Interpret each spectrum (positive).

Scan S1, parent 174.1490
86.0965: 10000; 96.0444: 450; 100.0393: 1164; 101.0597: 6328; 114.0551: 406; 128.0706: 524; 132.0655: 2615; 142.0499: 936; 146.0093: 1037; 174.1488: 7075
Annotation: Ion C9H20NO2+, likely [M+H]+ of C9H19NO2; structure open. Confidence 0.85. Eluted at 1.5 min.
Annotated peaks: 174.1488: C9H20NO2+ (precursor); 101.0597: C5H9O2+ (C4H11N lost); 86.0965: C5H12N+ (C4H8O2 lost)

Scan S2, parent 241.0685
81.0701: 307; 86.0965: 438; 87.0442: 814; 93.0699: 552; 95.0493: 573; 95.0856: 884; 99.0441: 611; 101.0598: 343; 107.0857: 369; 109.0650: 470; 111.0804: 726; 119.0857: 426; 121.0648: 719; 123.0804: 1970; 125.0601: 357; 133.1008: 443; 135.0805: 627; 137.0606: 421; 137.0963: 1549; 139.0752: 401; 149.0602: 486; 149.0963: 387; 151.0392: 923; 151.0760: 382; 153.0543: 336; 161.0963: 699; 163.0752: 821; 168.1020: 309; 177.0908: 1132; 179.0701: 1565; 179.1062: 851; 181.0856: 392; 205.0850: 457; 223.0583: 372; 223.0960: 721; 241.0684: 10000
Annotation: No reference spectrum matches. Formula: undetermined. Mass differences fit H2O to 223.0583. By mass alone: 153.0543 C8H9O3+, 111.0804 C7H11O+, 109.0650 C7H9O+, 101.0598 C5H9O2+, 99.0441 C5H7O2+, 95.0493 C6H7O+, 87.0442 C4H7O2+, 81.0701 C6H9+. Eluted at 2.0 min.

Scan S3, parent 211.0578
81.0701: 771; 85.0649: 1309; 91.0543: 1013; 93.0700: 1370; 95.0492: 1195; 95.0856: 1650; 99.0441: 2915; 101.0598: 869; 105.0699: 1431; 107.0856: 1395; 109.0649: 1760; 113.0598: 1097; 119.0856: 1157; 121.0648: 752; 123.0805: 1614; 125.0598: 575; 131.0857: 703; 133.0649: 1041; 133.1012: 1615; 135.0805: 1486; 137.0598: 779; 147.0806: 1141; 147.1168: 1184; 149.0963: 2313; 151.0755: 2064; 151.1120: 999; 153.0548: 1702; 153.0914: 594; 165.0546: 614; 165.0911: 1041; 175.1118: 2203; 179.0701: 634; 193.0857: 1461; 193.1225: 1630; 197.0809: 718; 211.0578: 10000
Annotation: Ion formula probably C8H12NaO5+. This ion alone may not settle the call. Eluted at 2.6 min.

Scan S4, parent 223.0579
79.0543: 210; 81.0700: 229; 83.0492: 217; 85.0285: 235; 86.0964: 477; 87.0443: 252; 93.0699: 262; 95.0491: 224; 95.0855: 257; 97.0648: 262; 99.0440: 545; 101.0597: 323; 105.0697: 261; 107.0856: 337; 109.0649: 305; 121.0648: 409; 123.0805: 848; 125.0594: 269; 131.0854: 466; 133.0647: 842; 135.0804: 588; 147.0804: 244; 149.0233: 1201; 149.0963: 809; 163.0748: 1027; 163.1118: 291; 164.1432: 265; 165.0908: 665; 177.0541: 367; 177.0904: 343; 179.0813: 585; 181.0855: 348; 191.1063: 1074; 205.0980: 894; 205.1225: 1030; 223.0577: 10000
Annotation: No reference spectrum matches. Formula: undetermined. By mass alone: 109.0649 C7H9O+, 105.0697 C8H9+, 101.0597 C5H9O2+, 99.0440 C5H7O2+, 97.0648 C6H9O+, 95.0855 C7H11+, 95.0491 C6H7O+, 93.0699 C7H9+, 87.0443 C4H7O2+, 85.0285 C4H5O2+, 83.0492 C5H7O+, 81.0700 C6H9+, 79.0543 C6H7+. Eluted at 1.7 min.

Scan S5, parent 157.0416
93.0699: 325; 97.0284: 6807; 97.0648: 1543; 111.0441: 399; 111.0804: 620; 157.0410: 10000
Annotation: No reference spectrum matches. Candidate ion formulas, none certain: C7H10O2P+ (score 0.08, explains 67%). By mass alone: 97.0648 C6H9O+. Eluted at 1.9 min.

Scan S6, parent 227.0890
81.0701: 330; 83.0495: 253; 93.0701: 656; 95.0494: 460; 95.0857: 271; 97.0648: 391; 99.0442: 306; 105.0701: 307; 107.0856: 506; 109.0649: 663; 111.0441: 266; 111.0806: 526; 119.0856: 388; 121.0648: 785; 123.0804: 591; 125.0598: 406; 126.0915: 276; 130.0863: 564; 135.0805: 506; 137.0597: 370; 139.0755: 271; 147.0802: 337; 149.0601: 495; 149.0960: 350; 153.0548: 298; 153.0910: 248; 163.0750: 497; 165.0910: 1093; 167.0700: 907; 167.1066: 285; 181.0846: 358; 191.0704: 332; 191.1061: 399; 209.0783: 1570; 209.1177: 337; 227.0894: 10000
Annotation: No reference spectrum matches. Formula: undetermined. Mass differences fit H2O to 209.0783. By mass alone: 153.0548 C8H9O3+, 111.0806 C7H11O+, 99.0442 C5H7O2+, 97.0648 C6H9O+, 95.0857 C7H11+, 83.0495 C5H7O+, 81.0701 C6H9+. Eluted at 2.0 min.

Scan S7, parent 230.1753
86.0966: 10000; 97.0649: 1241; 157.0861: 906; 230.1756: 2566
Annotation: Ion C12H24NO3+, likely [M+H]+ of C12H23NO3; structure open. Confidence 0.73. Eluted at 2.4 min.
Annotated peaks: 230.1756: C12H24NO3+ (precursor); 157.0861: C8H13O3+ (C4H11N lost); 97.0649: C6H9O+; 86.0966: C5H12N+

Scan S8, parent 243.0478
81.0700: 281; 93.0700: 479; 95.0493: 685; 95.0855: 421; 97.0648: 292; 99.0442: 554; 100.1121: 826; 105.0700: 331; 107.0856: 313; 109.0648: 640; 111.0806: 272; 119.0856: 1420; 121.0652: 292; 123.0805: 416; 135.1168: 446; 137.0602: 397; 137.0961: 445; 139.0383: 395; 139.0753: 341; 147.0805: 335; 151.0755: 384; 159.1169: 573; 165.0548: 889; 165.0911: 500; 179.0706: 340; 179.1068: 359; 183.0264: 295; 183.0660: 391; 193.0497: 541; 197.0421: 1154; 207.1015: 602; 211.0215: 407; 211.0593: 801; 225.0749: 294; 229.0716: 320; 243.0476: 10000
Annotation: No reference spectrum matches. Formula: undetermined. Mass differences fit CH4O to 211.0215, CH2O2 to 197.0421, C2H4O2 to 183.0264. By mass alone: 105.0700 C8H9+, 99.0442 C5H7O2+. Eluted at 2.4 min.

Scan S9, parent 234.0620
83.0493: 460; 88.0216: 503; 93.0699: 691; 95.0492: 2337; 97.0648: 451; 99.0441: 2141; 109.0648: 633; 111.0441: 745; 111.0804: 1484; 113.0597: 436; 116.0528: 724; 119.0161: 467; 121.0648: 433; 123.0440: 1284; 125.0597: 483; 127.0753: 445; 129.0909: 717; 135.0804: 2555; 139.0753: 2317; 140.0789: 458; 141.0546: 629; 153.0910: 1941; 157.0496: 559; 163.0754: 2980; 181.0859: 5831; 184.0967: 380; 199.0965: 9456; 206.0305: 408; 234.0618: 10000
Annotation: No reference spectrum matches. Formula: undetermined. By mass alone: 157.0496 C7H9O4+, 141.0546 C7H9O3+, 129.0909 C7H13O2+, 123.0440 C7H7O2+, 111.0441 C6H7O2+, 99.0441 C5H7O2+, 95.0492 C6H7O+. Eluted at 2.3 min.

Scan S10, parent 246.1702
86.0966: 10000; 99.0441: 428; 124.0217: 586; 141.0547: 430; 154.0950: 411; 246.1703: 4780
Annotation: Ion formula probably C12H24NO4+. Likely class: Carboxylic acids and derivatives. Confidence 0.88. Eluted at 2.1 min.
Annotated peaks: 246.1703: C12H24NO4+ (precursor); 99.0441: C5H7O2+; 86.0966: C5H12N+

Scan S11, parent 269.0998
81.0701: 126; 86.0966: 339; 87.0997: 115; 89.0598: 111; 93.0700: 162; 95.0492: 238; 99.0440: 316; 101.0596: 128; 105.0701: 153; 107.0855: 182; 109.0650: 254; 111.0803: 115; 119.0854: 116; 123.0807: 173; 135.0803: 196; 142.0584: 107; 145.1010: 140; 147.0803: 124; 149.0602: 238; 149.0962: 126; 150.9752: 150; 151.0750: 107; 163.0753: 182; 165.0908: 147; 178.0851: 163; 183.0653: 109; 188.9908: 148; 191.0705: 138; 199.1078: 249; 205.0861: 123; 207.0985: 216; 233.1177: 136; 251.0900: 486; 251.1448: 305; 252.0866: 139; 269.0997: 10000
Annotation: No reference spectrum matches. Formula: undetermined. Mass differences fit H2O to 251.0900. By mass alone: 119.0854 C9H11+, 111.0803 C7H11O+, 109.0650 C7H9O+, 107.0855 C8H11+, 105.0701 C8H9+, 101.0596 C5H9O2+, 99.0440 C5H7O2+, 95.0492 C6H7O+, 93.0700 C7H9+, 89.0598 C4H9O2+, 86.0966 C5H12N+, 81.0701 C6H9+. Eluted at 2.2 min.

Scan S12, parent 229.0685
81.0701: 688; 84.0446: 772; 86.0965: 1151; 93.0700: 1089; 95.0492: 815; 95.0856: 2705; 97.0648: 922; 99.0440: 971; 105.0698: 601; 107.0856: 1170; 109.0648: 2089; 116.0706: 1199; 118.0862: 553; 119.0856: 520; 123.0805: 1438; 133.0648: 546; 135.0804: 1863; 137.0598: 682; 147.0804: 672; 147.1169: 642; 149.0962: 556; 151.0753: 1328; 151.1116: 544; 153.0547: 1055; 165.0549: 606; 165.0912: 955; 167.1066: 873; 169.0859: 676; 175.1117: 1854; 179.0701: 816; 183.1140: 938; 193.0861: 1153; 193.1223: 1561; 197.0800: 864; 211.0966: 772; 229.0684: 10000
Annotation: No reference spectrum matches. Formula: undetermined. By mass alone: 105.0698 C8H9+, 99.0440 C5H7O2+, 97.0648 C6H9O+, 84.0446 C4H6NO+. Eluted at 2.5 min.

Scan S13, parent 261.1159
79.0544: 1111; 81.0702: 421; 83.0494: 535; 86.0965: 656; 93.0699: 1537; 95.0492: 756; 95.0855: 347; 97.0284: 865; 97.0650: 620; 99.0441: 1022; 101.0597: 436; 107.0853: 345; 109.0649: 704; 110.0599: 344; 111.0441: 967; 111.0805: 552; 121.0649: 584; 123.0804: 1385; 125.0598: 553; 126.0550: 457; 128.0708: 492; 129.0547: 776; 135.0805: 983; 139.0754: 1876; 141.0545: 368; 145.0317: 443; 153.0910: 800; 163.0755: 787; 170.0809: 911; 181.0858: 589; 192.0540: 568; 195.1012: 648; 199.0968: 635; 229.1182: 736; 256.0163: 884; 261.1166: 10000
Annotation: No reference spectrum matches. Formula: undetermined. By mass alone: 153.0910 C9H13O2+, 141.0545 C7H9O3+, 139.0754 C8H11O2+, 129.0547 C6H9O3+, 111.0805 C7H11O+, 111.0441 C6H7O2+, 109.0649 C7H9O+, 107.0853 C8H11+, 101.0597 C5H9O2+, 99.0441 C5H7O2+, 97.0650 C6H9O+, 97.0284 C5H5O2+, 95.0855 C7H11+, 95.0492 C6H7O+, 93.0699 C7H9+, 83.0494 C5H7O+, 81.0702 C6H9+, 79.0544 C6H7+. Eluted at 1.8 min.

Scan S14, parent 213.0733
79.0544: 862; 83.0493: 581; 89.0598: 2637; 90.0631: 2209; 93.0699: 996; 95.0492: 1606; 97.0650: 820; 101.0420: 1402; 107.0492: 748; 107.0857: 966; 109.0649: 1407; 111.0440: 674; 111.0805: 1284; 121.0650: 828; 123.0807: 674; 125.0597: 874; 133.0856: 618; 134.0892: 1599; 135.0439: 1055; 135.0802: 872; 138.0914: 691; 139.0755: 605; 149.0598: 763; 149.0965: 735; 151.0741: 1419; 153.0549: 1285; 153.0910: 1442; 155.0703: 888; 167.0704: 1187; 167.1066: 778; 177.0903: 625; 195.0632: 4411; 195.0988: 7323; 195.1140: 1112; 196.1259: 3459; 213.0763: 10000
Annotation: Ion formula probably C8H14NaO5+. The call may need more than this one scan. Eluted at 1.9 min.

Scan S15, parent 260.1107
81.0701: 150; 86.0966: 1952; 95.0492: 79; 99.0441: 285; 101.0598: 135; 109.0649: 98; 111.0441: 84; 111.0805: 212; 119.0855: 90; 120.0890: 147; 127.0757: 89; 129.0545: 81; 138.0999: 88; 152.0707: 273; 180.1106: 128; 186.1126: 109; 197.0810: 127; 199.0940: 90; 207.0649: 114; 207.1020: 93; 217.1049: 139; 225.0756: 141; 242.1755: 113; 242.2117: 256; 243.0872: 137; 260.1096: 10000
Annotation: Ion C9H19NNaO6+, likely [M+Na]+ of C9H19NO6; structure open. This ion alone may not settle the call. Confidence 0.80. Eluted at 2.2 min.
Annotated peaks: 260.1096: C9H19NNaO6+ (precursor); 217.1049: C8H18NaO5+ (HNCO lost); 199.0940: C8H16NaO4+ (CH3NO2 lost); 186.1126: C9H16NO3+ (H3NaO3 lost); 152.0707: C8H10NO2+; 129.0545: C6H9O3+; 127.0757: C7H11O2+; 119.0855: C9H11+; 111.0805: C7H11O+; 111.0441: C6H7O2+; 109.0649: C7H9O+; 101.0598: C5H9O2+; 99.0441: C5H7O2+; 95.0492: C6H7O+; 86.0966: C5H12N+; 81.0701: C6H9+

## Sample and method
Source given for the study: environmental samples
Instrument: Q Exactive
Preparation in this study: DOM solid-phase extracted on PPL cartridges, eluted with methanol; LC-MS on Q Exactive.
Setting: water depth 150 m
Extract: PPL solid-phase extraction, methanol
Material: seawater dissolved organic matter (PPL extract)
Title: DOM - Patagonia Fjord
Repository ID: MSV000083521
